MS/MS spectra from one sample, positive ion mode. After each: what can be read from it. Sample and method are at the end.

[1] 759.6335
strong (>30%): 184.0509 618.6169 [C41H80NO2+]
medium (5-30%): 617.6693 [C42H85N2+] 741.6595 759.6422 [C43H88N2O6P+ precursor]
Assignment: Ion C43H88N2O6P+, likely [M+H]+ of C43H87N2O6P; structure open. Confidence 0.82. RT 58.2 min.

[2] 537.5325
strong (>30%): 281.2943 [C18H37N2+] 282.2782 [C18H36NO+] 299.3047 [C18H39N2O+]
medium (5-30%): 254.2471 [C16H32NO+] 271.2735 [C16H35N2O+] 310.3094 [C20H40NO+] 327.3358 [C20H43N2O+] 537.5340 [C34H69N2O2+ precursor]
Assignment: Tentatively N-[2-(hexadecanoylamino)ethyl]hexadecanamide, CCCCCCCCCCCCCCCC(=O)NCCNC(=O)CCCCCCCCCCCCCCC or a related isomer (C34H68N2O2, [M+H]+). Confidence 0.57. RT 58.1 min.
Possible structures for C34H68N2O2 [M+H]+ (probability): N-[2-(hexadecanoylamino)ethyl]hexadecanamide, CCCCCCCCCCCCCCCC(=O)NCCNC(=O)CCCCCCCCCCCCCCC (57%) | CCCCCCCCCCCCCCCCCC(=O)NCCNC(=O)CCCCCCCCCCCCC (in silico) (4%) | none of these (39%)

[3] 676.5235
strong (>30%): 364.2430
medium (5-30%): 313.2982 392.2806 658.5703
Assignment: Best ion formula, uncertain: C37H75NO7P+. This scan alone may not settle the call. RT 58.2 min.

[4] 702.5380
strong (>30%): 364.2737 390.2872
medium (5-30%): 313.3103 [C20H41O2+] 339.3242 [C22H43O2+] 684.6164
Assignment: Best ion formula, uncertain: C39H77NO7P+. This scan alone may not settle the call. Confidence 0.73. RT 58.0 min.

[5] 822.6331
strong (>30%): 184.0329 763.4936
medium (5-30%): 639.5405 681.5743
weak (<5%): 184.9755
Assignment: Best ion formula, uncertain: C48H89NO7P+. This scan alone may not settle the call. RT 57.9 min.

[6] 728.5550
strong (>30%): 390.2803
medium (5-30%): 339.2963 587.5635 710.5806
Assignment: Best ion formula, uncertain: C41H79NO7P+. This scan alone may not settle the call. RT 58.5 min.

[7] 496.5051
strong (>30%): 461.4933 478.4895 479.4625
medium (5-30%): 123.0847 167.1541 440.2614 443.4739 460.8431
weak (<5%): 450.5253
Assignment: Best ion formula, uncertain: C32H66NO2+. RT 58.2 min.

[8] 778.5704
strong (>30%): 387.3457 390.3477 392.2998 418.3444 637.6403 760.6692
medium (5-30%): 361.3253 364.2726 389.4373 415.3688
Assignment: Best ion formula, uncertain: C45H81NO7P+. RT 58.8 min.

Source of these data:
Organism: Homo sapiens
Instrument: LTQ Orbitrap Velos
Study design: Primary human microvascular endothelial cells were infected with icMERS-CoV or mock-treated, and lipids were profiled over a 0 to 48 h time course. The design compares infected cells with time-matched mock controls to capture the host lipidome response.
This injection: extract: MPLEx chloroform phase (lipids); material: primary human microvascular endothelial cells; method: lipidomics, positive mode, HSS T3 column, LTQ Orbitrap Velos; time: 36 h; treatment: icMERS-CoV infection
Title: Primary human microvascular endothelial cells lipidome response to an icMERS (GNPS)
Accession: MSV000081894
